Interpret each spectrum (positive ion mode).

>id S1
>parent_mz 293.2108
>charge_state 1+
(81.0704,156)(C6H9+)  (95.0495,131)(C6H7O+)  (95.0859,142)(C7H11+)  (109.0650,139)(C7H9O+)
(137.0596,139)(C8H9O2+)  (151.1116,140)(C10H15O+)  (165.1272,163)(C11H17O+)  (167.1428,116)(C11H19O+)
(277.2159,243)  (293.2106,999)(precursor)
END
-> Composition C18H29O3+; not identified further. It comes off at 5.0 min.

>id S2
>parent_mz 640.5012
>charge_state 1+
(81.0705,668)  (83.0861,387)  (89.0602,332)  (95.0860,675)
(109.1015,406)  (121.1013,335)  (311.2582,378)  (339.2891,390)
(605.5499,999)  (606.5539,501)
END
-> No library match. Formula: undetermined. By mass alone: 109.1015 C8H13+, 95.0860 C7H11+, 89.0602 C4H9O2+, 83.0861 C6H11+, 81.0705 C6H9+. Often a marker: 89.0602 (polyethylene glycol unit); isomers are possible. It comes off at 6.2 min.

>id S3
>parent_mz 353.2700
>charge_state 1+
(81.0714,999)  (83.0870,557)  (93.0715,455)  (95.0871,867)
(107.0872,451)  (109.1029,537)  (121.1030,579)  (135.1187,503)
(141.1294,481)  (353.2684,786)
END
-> Ion formula probably C21H37O4+. This scan alone may not settle the call. Some main peaks are unassigned, so the spectrum may be mixed. It comes off at 5.3 min.

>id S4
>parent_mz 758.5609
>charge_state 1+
(89.0602,159)(C4H9O2+)  (133.0859,113)(C6H13O3+)  (283.2628,999)(C18H35O2+)  (284.2661,209)
END
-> [M+NH4]+ of C38H76O13; probably CCCCCCCCCCCCCCCC(=O)OCCOCCOCCOCCOCCOCCOCCOCCOCCOCCOCCO or a near isomer. It comes off at 5.7 min.
Ranked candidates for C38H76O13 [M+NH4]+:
  0.72 CCCCCCCCCCCCCCCC(=O)OCCOCCOCCOCCOCCOCCOCCOCCOCCOCCOCCO
  0.28 not listed

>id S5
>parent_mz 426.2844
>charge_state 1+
(81.0704,303)(C6H9+)  (84.0449,590)(C4H6NO+)  (95.0859,295)(C7H11+)  (102.0553,650)(C4H8NO2+)
(109.1014,213)(C8H13+)  (121.1013,157)  (130.0499,690)(C5H8NO3+)  (148.0603,999)(C5H10NO4+)
(169.1221,165)(C10H17O2+)  (279.2314,464)(C18H31O2+)
END
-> C23H40NO6+; most likely C23H39NO6 as [M+H]+. No structure assigned. It comes off at 5.0 min.

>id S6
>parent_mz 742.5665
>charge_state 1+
(85.1017,40)(C6H13+)  (87.0445,66)(C4H7O2+)  (89.0602,184)(C4H9O2+)  (133.0859,118)(C6H13O3+)
(311.2610,53)  (311.2940,999)(C20H39O2+)  (312.2973,269)
END
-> [M+NH4]+ of C38H76O12; a weak lead is CCCCCCCCCCCCCCCCCC(=O)OCCOCCOCCOCCOCCOCCOCCOCCOCCOCCO or something close to it. It comes off at 6.1 min.
Ranked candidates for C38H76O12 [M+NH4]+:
  0.68 CCCCCCCCCCCCCCCCCC(=O)OCCOCCOCCOCCOCCOCCOCCOCCOCCOCCO
  0.32 not listed

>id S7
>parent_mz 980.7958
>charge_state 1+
(283.2627,999)(C18H35O2+)  (284.2660,190)  (311.2938,950)(C20H39O2+)  (312.2971,200)
(980.7958,44)(precursor)
END
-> [M+NH4]+ of C54H106O13; a weak lead is CCCCCCCCCCCCCCCCCC(=O)OCCOCCOCCOCCOCCOCCOCCOCCOCCOCCOC(=O)CCCCCCCCCCCCCCC or something close to it. It comes off at 5.9 min.
Ranked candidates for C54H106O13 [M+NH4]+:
  0.60 CCCCCCCCCCCCCCCCCC(=O)OCCOCCOCCOCCOCCOCCOCCOCCOCCOCCOC(=O)CCCCCCCCCCCCCCC
  0.40 not listed

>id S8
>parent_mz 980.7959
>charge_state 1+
(283.2626,999)(C18H35O2+)  (284.2659,189)  (311.2937,934)(C20H39O2+)  (312.2970,202)
(980.7956,40)(precursor)
END
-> [M+NH4]+ of C54H106O13; a weak lead is CCCCCCCCCCCCCCCCCC(=O)OCCOCCOCCOCCOCCOCCOCCOCCOCCOCCOC(=O)CCCCCCCCCCCCCCC or something close to it. It comes off at 6.1 min.
Ranked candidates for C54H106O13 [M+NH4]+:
  0.60 CCCCCCCCCCCCCCCCCC(=O)OCCOCCOCCOCCOCCOCCOCCOCCOCCOCCOC(=O)CCCCCCCCCCCCCCC
  0.40 not listed

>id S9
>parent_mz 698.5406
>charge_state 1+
(87.0446,47)(C4H7O2+)  (89.0602,174)(C4H9O2+)  (95.0860,45)(C7H11+)  (117.0912,41)(C6H13O2+)
(133.0859,95)(C6H13O3+)  (311.2940,999)(C20H39O2+)  (312.2974,243)  (339.2947,44)
END
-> [M+NH4]+ of C36H72O11; probably CCCCCCCCCCCCCCCCCC(=O)OCCOCCOCCOCCOCCOCCOCCOCCOCCO or a near isomer. It comes off at 6.2 min.
Ranked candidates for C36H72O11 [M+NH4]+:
  0.72 CCCCCCCCCCCCCCCCCC(=O)OCCOCCOCCOCCOCCOCCOCCOCCOCCO
  0.28 not listed

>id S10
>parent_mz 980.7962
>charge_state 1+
(283.2628,999)(C18H35O2+)  (284.2661,186)  (311.2940,934)(C20H39O2+)  (312.2973,206)
(980.7983,41)(precursor)
END
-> [M+NH4]+ of C54H106O13; a weak lead is CCCCCCCCCCCCCCCCCC(=O)OCCOCCOCCOCCOCCOCCOCCOCCOCCOCCOC(=O)CCCCCCCCCCCCCCC or something close to it. Likely class: Glycerolipids. It comes off at 6.2 min.
Ranked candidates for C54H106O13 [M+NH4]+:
  0.60 CCCCCCCCCCCCCCCCCC(=O)OCCOCCOCCOCCOCCOCCOCCOCCOCCOCCOC(=O)CCCCCCCCCCCCCCC
  0.40 not listed

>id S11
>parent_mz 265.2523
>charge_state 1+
(81.0704,334)(C6H9+)  (83.0861,357)(C6H11+)  (95.0859,418)(C7H11+)  (97.1016,359)(C7H13+)
(98.9846,999)  (109.1015,237)(C8H13+)  (121.1013,286)  (135.1168,313)(C10H15+)
(247.2418,329)(C18H31+ loss of H2O)  (265.2523,913)(precursor)
END
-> Composition C18H33O+; not identified further. It comes off at 5.7 min.

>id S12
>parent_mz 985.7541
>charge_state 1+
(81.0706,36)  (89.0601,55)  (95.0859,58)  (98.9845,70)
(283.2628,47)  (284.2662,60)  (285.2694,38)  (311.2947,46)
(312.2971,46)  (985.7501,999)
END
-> Ion formula probably C54H106NaO13+. This ion alone may not settle the call. It comes off at 6.1 min.

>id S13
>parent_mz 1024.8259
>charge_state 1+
(89.0601,54)  (283.2626,999)(C18H35O2+)  (284.2659,207)  (311.2937,885)(C20H39O2+)
(312.2970,184)
END
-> Ion formula probably C56H114NO14+. It comes off at 5.7 min.
Ranked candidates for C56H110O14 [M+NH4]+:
  0.39 CCCCCCCCCCCCCCCCCC(=O)OCCOCCOCCOCCOCCOCCOCCOCCOCCOCCOCCOC(=O)CCCCCCCCCCCCCCC
  0.61 not listed

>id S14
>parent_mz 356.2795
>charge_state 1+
(81.0704,332)(C6H9+)  (95.0859,357)(C7H11+)  (109.1014,314)(C8H13+)  (130.0498,470)(C5H8NO3+)
(148.0602,530)(C5H10NO4+)  (154.1223,434)(C9H16NO+)  (169.1221,255)(C10H17O2+)  (172.1329,388)(C9H18NO2+)
(296.2579,434)(C18H34NO2+ loss of C2H4O2)  (356.2790,999)(precursor)
END
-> C20H38NO4+; most likely C20H37NO4 as [M+H]+. No structure assigned. It comes off at 5.0 min.
Ranked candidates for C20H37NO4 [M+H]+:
  0.12 CCCCCCCCCCCCC=CCNC(CCC(=O)O)C(=O)O (in silico)
  0.88 not listed

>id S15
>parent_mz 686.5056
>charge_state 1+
(89.0601,220)(C4H9O2+)  (133.0859,124)(C6H13O3+)  (255.2314,999)(C16H31O2+)  (256.2347,195)
END
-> [M+NH4]+ of C34H68O12; a weak lead is CCCCCCCCCCCCCC(=O)OCCOCCOCCOCCOCCOCCOCCOCCOCCOCCO or something close to it. It comes off at 5.5 min.
Ranked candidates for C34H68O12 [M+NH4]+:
  0.63 CCCCCCCCCCCCCC(=O)OCCOCCOCCOCCOCCOCCOCCOCCOCCOCCO
  0.37 not listed

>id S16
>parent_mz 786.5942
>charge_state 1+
(87.0446,109)(C4H7O2+)  (89.0602,212)(C4H9O2+)  (133.0860,121)(C6H13O3+)  (311.2941,999)(C20H39O2+)
(312.2974,283)
END
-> [M+NH4]+ of C40H80O13; a weak lead is CCCCCCCCCCCCCCCCCC(=O)OCCOCCOCCOCCOCCOCCOCCOCCOCCOCCOCCO or something close to it. It comes off at 6.0 min.
Ranked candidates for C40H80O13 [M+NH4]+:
  0.68 CCCCCCCCCCCCCCCCCC(=O)OCCOCCOCCOCCOCCOCCOCCOCCOCCOCCOCCO
  0.32 not listed

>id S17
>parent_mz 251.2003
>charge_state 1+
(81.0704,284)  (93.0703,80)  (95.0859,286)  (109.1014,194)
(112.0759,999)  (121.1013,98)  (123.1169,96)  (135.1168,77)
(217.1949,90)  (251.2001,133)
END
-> Composition C16H27O2+; not identified further. This scan alone may not settle the call. Some main peaks are unassigned, so the spectrum may be mixed. It comes off at 5.1 min.

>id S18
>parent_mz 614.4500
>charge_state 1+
(81.0704,53)(C6H9+)  (89.0602,165)(C4H9O2+)  (95.0859,85)(C7H11+)  (133.0859,101)(C6H13O3+)
(227.2002,999)(C14H27O2+)  (228.2036,173)  (255.2103,167)(C19H27+)
END
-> C30H64NO11+; most likely C30H60O11 as [M+NH4]+. No structure assigned. It comes off at 5.3 min.
Ranked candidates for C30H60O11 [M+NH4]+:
  0.49 CCCCCCCCCCCC(=O)OCCOCCOCCOCCOCCOCCOCCOCCOCCO
  0.51 not listed

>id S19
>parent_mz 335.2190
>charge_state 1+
(81.0704,49)(C6H9+)  (83.0861,22)(C6H11+)  (93.0703,31)(C7H9+)  (95.0860,39)(C7H11+)
(107.0859,22)(C8H11+)  (195.0990,24)(C9H16NaO3+)  (277.2205,29)  (294.2425,63)
(317.2109,48)  (335.2190,999)(precursor)
END
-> C18H32NaO4+; most likely C18H32O4 as [M+Na]+. No structure assigned. This scan alone may not settle the call. It comes off at 5.0 min.

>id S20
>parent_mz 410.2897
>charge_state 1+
(81.0704,133)(C6H9+)  (84.0449,436)(C4H6NO+)  (95.0859,141)(C7H11+)  (102.0553,309)(C4H8NO2+)
(109.1014,81)(C8H13+)  (130.0499,849)(C5H8NO3+)  (148.0603,999)(C5H10NO4+)  (149.0639,62)
(245.2261,58)(C18H29+)  (263.2365,53)(C18H31O+)
END
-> C23H40NO5+; most likely C23H39NO5 as [M+H]+. No structure assigned. It comes off at 5.0 min.

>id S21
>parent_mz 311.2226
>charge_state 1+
(81.0704,864)(C6H9+)  (83.0860,520)(C6H11+)  (93.0703,613)(C7H9+)  (95.0859,976)(C7H11+)
(107.0858,511)(C8H11+)  (109.1014,536)(C8H13+)  (125.0962,484)(C8H13O+)  (277.2159,999)
(293.2096,842)  (295.2259,595)
END
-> Composition C18H31O4+; not identified further. Likely class: Fatty Acyls. It comes off at 4.9 min.

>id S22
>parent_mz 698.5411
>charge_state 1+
(87.0445,75)(C4H7O2+)  (89.0602,127)(C4H9O2+)  (133.0860,81)(C6H13O3+)  (311.2940,999)(C20H39O2+)
(312.2973,299)
END
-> [M+NH4]+ of C36H72O11; probably CCCCCCCCCCCCCCCCCC(=O)OCCOCCOCCOCCOCCOCCOCCOCCOCCO or a near isomer. It comes off at 6.1 min.
Ranked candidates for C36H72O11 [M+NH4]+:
  0.73 CCCCCCCCCCCCCCCCCC(=O)OCCOCCOCCOCCOCCOCCOCCOCCOCCO
  0.27 not listed

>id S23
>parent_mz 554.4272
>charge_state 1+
(89.0602,230)(C4H9O2+)  (133.0859,120)(C6H13O3+)  (255.2315,999)(C16H31O2+)  (256.2348,199)
END
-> [M+NH4]+ of C28H56O9; probably CCCCCCCCCCCCCC(=O)OCCOCCOCCOCCOCCOCCOCCO or a near isomer. It comes off at 5.6 min.
Ranked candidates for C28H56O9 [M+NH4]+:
  0.74 CCCCCCCCCCCCCC(=O)OCCOCCOCCOCCOCCOCCOCCO
  0.26 not listed

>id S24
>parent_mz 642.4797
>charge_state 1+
(89.0602,203)(C4H9O2+)  (133.0859,109)(C6H13O3+)  (255.2315,999)(C16H31O2+)  (256.2349,198)
END
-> [M+NH4]+ of C32H64O11; a weak lead is CCCCCCCCCCCCCC(=O)OCCOCCOCCOCCOCCOCCOCCOCCOCCO or something close to it. It comes off at 5.6 min.
Ranked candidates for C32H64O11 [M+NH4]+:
  0.69 CCCCCCCCCCCCCC(=O)OCCOCCOCCOCCOCCOCCOCCOCCOCCO
  0.31 not listed

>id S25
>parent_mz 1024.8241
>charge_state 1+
(283.2627,999)(C18H35O2+)  (284.2659,185)  (311.2938,945)(C20H39O2+)  (312.2971,193)
END
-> Ion formula probably C56H114NO14+. It comes off at 5.8 min.
Ranked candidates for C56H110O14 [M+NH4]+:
  0.39 CCCCCCCCCCCCCCCCCC(=O)OCCOCCOCCOCCOCCOCCOCCOCCOCCOCCOCCOC(=O)CCCCCCCCCCCCCCC
  0.61 not listed

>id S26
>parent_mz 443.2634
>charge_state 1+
(91.0547,368)(C7H7+)  (95.0859,608)(C7H11+)  (105.0702,474)(C8H9+)  (107.0858,354)(C8H11+)
(109.1014,364)(C8H13+)  (119.0857,674)(C9H11+)  (121.1013,419)  (133.1012,661)(C10H13+)
(147.1167,898)(C11H15+)  (203.1793,999)(C15H23+)
END
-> C23H39O8+; most likely C23H38O8 as [M+H]+. No structure assigned. It comes off at 5.2 min.
Ranked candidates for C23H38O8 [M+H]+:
  0.20 Cochliobolin E, CC(=O)OCC1C2C(COC3OC(CO)C(O)C(O)C3O)=C(C)C1(C)CCC2C(C)C
  0.80 not listed

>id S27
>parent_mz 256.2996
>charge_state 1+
(89.0609,7)  (95.0867,7)  (105.0710,6)  (144.1746,136)(C9H22N+)
(145.1797,19)  (170.1190,6)  (239.1514,7)  (240.1996,15)
(256.2995,999)(precursor)
END
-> Ion formula probably C17H38N+. It comes off at 6.2 min.

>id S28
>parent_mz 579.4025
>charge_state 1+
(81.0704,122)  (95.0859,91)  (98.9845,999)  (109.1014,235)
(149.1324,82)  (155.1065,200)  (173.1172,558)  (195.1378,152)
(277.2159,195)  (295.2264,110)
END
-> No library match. Ranked ion formulas (unconfirmed): C30H60O8P+ (score 0.20, explains 97%). By mass alone: 149.1324 C11H17+, 109.1014 C8H13+, 95.0859 C7H11+, 81.0704 C6H9+. It comes off at 5.0 min.

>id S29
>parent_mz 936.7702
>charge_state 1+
(283.2626,999)(C18H35O2+)  (284.2659,197)  (311.2937,955)(C20H39O2+)  (312.2970,212)
END
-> [M+NH4]+ of C52H102O12; probably CCCCCCCCCCCCCCCCCC(=O)OCCOCCOCCOCCOCCOCCOCCOCCOCCOC(=O)CCCCCCCCCCCCCCC or a near isomer. Likely class: Glycerolipids. It comes off at 6.1 min.
Ranked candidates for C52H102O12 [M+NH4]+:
  0.75 CCCCCCCCCCCCCCCCCC(=O)OCCOCCOCCOCCOCCOCCOCCOCCOCCOC(=O)CCCCCCCCCCCCCCC
  0.25 not listed

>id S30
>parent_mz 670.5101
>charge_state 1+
(85.1017,62)(C6H13+)  (87.0446,95)(C4H7O2+)  (89.0602,295)(C4H9O2+)  (103.0393,76)(C4H7O3+)
(133.0859,129)(C6H13O3+)  (177.1121,44)(C8H17O4+)  (283.2629,999)(C18H35O2+)  (284.2662,265)
END
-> [M+NH4]+ of C34H68O11; probably CCCCCCCCCCCCCCCC(=O)OCCOCCOCCOCCOCCOCCOCCOCCOCCO or a near isomer. Likely class: Fatty Acyls. It comes off at 5.9 min.
Ranked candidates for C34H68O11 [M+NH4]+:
  0.73 CCCCCCCCCCCCCCCC(=O)OCCOCCOCCOCCOCCOCCOCCOCCOCCO
  0.27 not listed

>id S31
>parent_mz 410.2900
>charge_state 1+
(81.0705,265)(C6H9+)  (84.0449,529)(C4H6NO+)  (93.0703,110)(C7H9+)  (95.0859,253)(C7H11+)
(102.0553,389)(C4H8NO2+)  (107.0858,100)(C8H11+)  (109.1014,171)(C8H13+)  (121.1013,100)
(130.0499,879)(C5H8NO3+)  (148.0603,999)(C5H10NO4+)
END
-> C23H40NO5+; most likely C23H39NO5 as [M+H]+. No structure assigned. It comes off at 5.1 min.

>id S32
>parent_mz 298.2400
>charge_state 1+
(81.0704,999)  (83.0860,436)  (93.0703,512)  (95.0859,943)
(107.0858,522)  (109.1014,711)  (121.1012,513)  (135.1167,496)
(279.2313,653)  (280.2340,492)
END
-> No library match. Formula: undetermined. By mass alone: 95.0859 C7H11+, 93.0703 C7H9+, 83.0860 C6H11+, 81.0704 C6H9+. It comes off at 4.9 min.

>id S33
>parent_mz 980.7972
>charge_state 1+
(283.2626,999)(C18H35O2+)  (284.2659,190)  (311.2937,930)(C20H39O2+)  (312.2970,196)
END
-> [M+NH4]+ of C54H106O13; a weak lead is CCCCCCCCCCCCCCCCCC(=O)OCCOCCOCCOCCOCCOCCOCCOCCOCCOCCOC(=O)CCCCCCCCCCCCCCC or something close to it. It comes off at 5.8 min.
Ranked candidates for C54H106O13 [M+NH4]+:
  0.60 CCCCCCCCCCCCCCCCCC(=O)OCCOCCOCCOCCOCCOCCOCCOCCOCCOCCOC(=O)CCCCCCCCCCCCCCC
  0.40 not listed

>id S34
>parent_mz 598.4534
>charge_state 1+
(89.0602,187)(C4H9O2+)  (133.0859,107)(C6H13O3+)  (255.2315,999)(C16H31O2+)  (256.2348,196)
END
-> [M+NH4]+ of C30H60O10; a weak lead is CCCCCCCCCCCCCC(=O)OCCOCCOCCOCCOCCOCCOCCOCCO or something close to it. It comes off at 5.6 min.
Ranked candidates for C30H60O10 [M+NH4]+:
  0.66 CCCCCCCCCCCCCC(=O)OCCOCCOCCOCCOCCOCCOCCOCCO
  0.34 not listed

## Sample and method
Source: Homo sapiens
MS platform: Q Exactive
Preparation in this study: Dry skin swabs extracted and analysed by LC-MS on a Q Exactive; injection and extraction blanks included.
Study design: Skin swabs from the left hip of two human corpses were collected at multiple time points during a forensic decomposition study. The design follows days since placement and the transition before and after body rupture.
Run details: material: skin swab, left hip (dry swab); time: 18 days since placement; clinical group: post rupture
Dataset: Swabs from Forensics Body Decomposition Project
